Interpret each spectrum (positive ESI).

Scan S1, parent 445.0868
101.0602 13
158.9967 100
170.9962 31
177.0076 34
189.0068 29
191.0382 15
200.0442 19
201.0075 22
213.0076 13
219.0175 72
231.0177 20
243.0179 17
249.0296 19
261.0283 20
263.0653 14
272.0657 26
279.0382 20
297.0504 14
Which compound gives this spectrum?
Small ions: 101.0602 C5H9O2+. No formula scored well. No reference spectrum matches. Retention time: 0.2 min.

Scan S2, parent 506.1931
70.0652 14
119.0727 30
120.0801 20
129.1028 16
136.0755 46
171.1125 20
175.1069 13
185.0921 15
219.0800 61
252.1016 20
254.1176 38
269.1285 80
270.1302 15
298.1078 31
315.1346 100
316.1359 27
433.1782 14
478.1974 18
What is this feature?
Probably not a sample metabolite as such: calcium adduct ion, CaC15H38N4O10S+. Retention time: 3.4 min.

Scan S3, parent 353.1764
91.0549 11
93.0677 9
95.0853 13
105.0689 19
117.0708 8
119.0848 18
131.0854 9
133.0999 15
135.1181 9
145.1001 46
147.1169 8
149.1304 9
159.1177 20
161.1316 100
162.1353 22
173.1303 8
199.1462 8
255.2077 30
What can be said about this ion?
Small ions: 147.1169 C11H15+, 131.0854 C10H11+, 95.0853 C7H11+. No formula scored well. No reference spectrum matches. Retention time: 4.0 min.

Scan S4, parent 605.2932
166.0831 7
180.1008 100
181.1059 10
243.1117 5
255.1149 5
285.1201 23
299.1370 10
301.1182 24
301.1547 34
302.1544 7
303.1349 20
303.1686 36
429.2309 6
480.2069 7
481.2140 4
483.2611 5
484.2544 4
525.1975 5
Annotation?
No formula scored well. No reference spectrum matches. Retention time: 5.0 min.

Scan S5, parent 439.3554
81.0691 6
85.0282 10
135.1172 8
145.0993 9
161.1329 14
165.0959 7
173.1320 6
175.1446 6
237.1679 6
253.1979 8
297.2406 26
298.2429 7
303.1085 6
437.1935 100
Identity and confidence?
Best ion formula, uncertain: C30H47O2+. A better scan would help confirm this. Much of the strong signal is not assigned to this ion. Retention time: 6.1 min.

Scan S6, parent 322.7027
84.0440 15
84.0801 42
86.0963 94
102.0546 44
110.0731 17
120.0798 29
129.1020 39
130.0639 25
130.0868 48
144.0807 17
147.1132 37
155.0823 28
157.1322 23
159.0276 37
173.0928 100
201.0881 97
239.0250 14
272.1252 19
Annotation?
Small ions: 102.0546 C4H8NO2+, 86.0963 C5H12N+, 84.0801 C5H10N+, 84.0440 C4H6NO+. Often a marker: 86.0963 (leucine or isoleucine immonium), 84.0801 (lysine or pipecolate immonium); isomers are possible. No formula scored well. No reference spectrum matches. Retention time: 3.1 min.

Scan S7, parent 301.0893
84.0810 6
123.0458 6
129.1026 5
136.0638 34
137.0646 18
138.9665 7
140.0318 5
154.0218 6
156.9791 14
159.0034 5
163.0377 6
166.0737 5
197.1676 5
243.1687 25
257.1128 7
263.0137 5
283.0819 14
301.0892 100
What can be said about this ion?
Small ions: 84.0810 C5H10N+. Often a marker: 84.0810 (lysine or pipecolate immonium); isomers are possible. No formula scored well. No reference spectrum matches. Retention time: 0.4 min.

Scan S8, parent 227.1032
91.0530 5
108.0450 9 C6H6NO+
110.0604 5 C6H8NO+
111.0432 4 C6H7O2+
112.0750 8 C6H10NO+
120.0812 5 C8H10N+
123.0533 5
124.0627 4
138.0547 6 C7H8NO2+ (loss of C3H7NO2)
140.0713 10 C7H10NO2+ (loss of C3H5NO2)
151.0848 4
164.0730 5
165.0672 4
166.0494 7 C8H8NO3+ (loss of C2H7NO)
183.0767 15 C8H11N2O3+ (loss of C2H4O)
210.0760 100 C10H12NO4+ (loss of NH3)
211.0800 6
227.1037 14 C10H15N2O4+ (precursor)
What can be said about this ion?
Likely formula C10H14N2O4 ([M+H]+, ion C10H15N2O4+). Retention time: 2.9 min.
Ranked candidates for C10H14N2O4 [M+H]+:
Porphobilinogen, NCc1[nH]cc(CCC(=O)O)c1CC(=O)O, p=18%
not listed, p=82%

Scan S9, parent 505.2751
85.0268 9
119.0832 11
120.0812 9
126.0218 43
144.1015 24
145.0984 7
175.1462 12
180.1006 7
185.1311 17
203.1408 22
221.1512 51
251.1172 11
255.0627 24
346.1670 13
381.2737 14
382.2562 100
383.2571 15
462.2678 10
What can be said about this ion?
Small ions: 120.0812 C8H10N+. No formula scored well. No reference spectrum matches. Retention time: 4.3 min.

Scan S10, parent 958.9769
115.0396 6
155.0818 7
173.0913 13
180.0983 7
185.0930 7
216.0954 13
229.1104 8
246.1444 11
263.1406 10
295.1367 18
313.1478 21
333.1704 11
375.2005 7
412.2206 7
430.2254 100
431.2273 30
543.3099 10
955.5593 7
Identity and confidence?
Small ions: 173.0913 C7H13N2O3+, 155.0818 C7H11N2O2+, 115.0396 C5H7O3+. No formula scored well. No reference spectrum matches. Retention time: 4.2 min.

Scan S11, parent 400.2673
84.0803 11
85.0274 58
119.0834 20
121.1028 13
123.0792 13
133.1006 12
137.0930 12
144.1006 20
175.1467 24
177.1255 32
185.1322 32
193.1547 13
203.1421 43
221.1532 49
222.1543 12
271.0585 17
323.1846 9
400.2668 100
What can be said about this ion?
Small ions: 133.1006 C10H13+, 84.0803 C5H10N+. Often a marker: 84.0803 (lysine or pipecolate immonium); isomers are possible. No formula scored well. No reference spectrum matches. Retention time: 4.8 min.

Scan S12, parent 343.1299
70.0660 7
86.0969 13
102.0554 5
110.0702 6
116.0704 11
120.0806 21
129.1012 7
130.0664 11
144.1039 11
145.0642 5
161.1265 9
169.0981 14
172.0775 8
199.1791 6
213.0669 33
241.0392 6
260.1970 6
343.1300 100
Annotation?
Small ions: 120.0806 C8H10N+, 116.0704 C5H10NO2+, 102.0554 C4H8NO2+, 86.0969 C5H12N+. Often a marker: 120.0806 (phenylalanine immonium), 86.0969 (leucine or isoleucine immonium); isomers are possible. No formula scored well. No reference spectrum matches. Retention time: 3.5 min.

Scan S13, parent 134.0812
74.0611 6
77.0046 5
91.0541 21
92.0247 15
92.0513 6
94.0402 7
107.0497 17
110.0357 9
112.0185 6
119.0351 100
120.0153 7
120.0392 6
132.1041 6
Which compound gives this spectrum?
No formula scored well. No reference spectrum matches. Retention time: 0.3 min.

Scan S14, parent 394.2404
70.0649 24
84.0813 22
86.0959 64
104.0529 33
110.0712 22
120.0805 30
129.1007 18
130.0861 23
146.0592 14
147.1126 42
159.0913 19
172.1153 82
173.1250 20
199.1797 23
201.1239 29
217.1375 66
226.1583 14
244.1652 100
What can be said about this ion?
Small ions: 159.0913 C10H11N2+, 147.1126 C6H15N2O2+, 130.0861 C6H12NO2+, 120.0805 C8H10N+, 110.0712 C5H8N3+, 86.0959 C5H12N+, 84.0813 C5H10N+, 70.0649 C4H8N+. Often a marker: 159.0913 (tryptophan immonium), 120.0805 (phenylalanine immonium), 110.0712 (histidine immonium); isomers are possible. No formula scored well. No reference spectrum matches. Retention time: 3.6 min.

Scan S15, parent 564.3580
70.0673 5
87.0427 6
89.0594 68 C4H9O2+ (*CCOCCO)
116.0697 6
120.0792 8
133.0856 100 C6H13O3+ (*CCOCCOCCO)
134.0889 8
136.0732 7
147.1116 6
177.1113 43 C8H17O4+ (*CCOCCOCCOCCO)
182.0834 6
183.1513 5
187.1412 5
221.1383 13 C10H21O5+ (*CCOCCOCCOCCOCCO)
309.1918 6 C14H29O7+ (*CCOCCOCCOCCOCCOCCOCCO)
547.3262 10
548.3321 6
564.3499 5
Identity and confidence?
Likely dodecaethylene glycol, OCCOCCOCCOCCOCCOCCOCCOCCOCCOCCOCCOCCO (C24H50O13, [M+NH4]+). Retention time: 3.7 min.
Ranked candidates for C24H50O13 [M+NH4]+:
dodecaethylene glycol, OCCOCCOCCOCCOCCOCCOCCOCCOCCOCCOCCOCCO, p=89%
not listed, p=11%

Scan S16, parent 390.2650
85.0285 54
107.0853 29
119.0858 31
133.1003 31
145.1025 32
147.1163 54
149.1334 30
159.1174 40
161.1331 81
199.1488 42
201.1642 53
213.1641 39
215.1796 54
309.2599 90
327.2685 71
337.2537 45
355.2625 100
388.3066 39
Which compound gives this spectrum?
Small ions: 159.1174 C12H15+, 147.1163 C11H15+, 119.0858 C9H11+, 107.0853 C8H11+, 85.0285 C4H5O2+. No formula scored well. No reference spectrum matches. Retention time: 5.8 min.

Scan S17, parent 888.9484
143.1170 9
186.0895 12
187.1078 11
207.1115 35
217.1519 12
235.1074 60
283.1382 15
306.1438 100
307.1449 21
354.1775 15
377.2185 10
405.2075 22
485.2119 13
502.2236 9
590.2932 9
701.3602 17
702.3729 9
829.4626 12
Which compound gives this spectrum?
No formula scored well. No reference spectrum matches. Retention time: 3.9 min.

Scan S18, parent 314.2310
85.0278 100 C4H5O2+
86.0317 5
144.1008 10
153.1266 11 C10H17O+
157.0475 14 C5H10NaO4+
171.1367 6
255.1567 18 C12H24NaO4+ (loss of C3H9N)
314.2302 15 C15H33NNaO4+ (precursor)
Identity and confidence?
Best ion formula, uncertain: C15H33NNaO4+. This ion alone may not settle the call. Retention time: 4.8 min.

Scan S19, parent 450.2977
98.9851 7
155.0104 24 C3H8O5P+
213.1614 5
278.2838 100 C19H36N+
279.2868 20
296.2961 28
297.2978 16
376.2617 7 C19H39NO4P+ (loss of C3H6O2)
433.2902 8
450.2947 10 C22H45NO6P+ (precursor)
Identity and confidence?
Best ion formula, uncertain: C22H45NO6P+. Class: Glycerophospholipids. Retention time: 6.8 min.

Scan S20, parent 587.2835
331.1627 6
343.1630 7
344.1744 15 C22H22N3O+
346.1868 11
360.2057 33 C23H26N3O+
361.2117 6
390.1811 17 C23H24N3O3+
403.1866 8 C21H27N2O6+
404.1945 36 C21H28N2O6+•
405.1984 8
419.2190 20 C22H31N2O6+
420.2194 6
445.1959 11
462.2010 100 C26H28N3O5+
463.2075 100
464.2119 40
465.2196 9
587.2837 26 C33H39N4O6+ (precursor)
What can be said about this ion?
Likely formula C33H38N4O6 ([M+H]+, ion C33H39N4O6+). Retention time: 5.0 min.
Ranked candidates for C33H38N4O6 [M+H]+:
C=CC1=C(C)C(=O)NC1=CC1=NC(=Cc2[nH]c(CC3NC(=O)C(CC)=C3C)c(C)c2CCC(=O)O)C(CCC(=O)O)=C1C (in silico), p=12%
not listed, p=88%

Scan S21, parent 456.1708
279.1750 9
305.1611 6
372.1992 6
390.2099 19 C17H29N5NaO4+ (loss of H2S2)
438.1670 6
456.1690 100 C17H31N5NaO4S2+ (precursor)
What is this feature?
Likely formula C17H31N5O4S2 ([M+Na]+, ion C17H31N5NaO4S2+). This ion alone may not settle the call. Retention time: 1.8 min.

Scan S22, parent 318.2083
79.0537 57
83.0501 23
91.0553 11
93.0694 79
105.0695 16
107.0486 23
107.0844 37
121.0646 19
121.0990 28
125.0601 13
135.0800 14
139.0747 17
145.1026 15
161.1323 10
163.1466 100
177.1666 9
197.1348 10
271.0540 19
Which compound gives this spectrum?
Small ions: 125.0601 C7H9O2+, 105.0695 C8H9+, 93.0694 C7H9+, 79.0537 C6H7+. No formula scored well. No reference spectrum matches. Retention time: 4.8 min.

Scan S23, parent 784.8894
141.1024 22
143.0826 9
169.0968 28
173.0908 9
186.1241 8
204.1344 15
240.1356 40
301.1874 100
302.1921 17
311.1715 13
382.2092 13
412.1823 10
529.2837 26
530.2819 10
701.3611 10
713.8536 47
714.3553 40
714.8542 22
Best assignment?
Small ions: 169.0968 C8H13N2O2+, 141.1024 C7H13N2O+. No formula scored well. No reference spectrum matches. Retention time: 3.3 min.

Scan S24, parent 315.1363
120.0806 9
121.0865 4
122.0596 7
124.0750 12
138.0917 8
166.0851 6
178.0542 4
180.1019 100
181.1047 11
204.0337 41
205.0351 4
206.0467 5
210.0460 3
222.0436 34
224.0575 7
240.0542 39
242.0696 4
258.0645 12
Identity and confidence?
Small ions: 138.0917 C8H12NO+, 120.0806 C8H10N+. No formula scored well. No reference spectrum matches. Retention time: 5.7 min.

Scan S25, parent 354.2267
85.0279 51 C4H5O2+
95.0847 43 C7H11+
107.0854 63 C8H11+
119.0853 55 C9H11+
121.1007 60 C9H13+
133.1006 71 C10H13+
135.1162 62 C10H15+
145.1001 55
147.1151 100
149.1317 70 C11H17+
159.1158 56 C12H15+
161.1314 58 C12H17+
165.1268 41 C11H17O+
175.1484 45 C13H19+
187.1469 44
201.1648 46
215.1786 56 C16H23+
261.1826 49
Identity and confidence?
Best ion formula, uncertain: C19H32NO5+. Class: Fatty Acyls. A better scan would help confirm this. Retention time: 5.2 min.

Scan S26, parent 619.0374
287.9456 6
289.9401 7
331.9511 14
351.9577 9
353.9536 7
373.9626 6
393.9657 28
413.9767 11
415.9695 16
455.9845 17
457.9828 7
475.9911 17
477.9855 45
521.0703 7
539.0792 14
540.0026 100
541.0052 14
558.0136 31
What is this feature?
Reads as inorganic or metal-containing ion. Retention time: 4.4 min.

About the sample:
Species: Acinonyx jubatus
Acquired on: maXis
Material: feces
Method: C18 positive ESI maXis
Treatment: original diet (Special Beef)
Health: unhealthy
Title: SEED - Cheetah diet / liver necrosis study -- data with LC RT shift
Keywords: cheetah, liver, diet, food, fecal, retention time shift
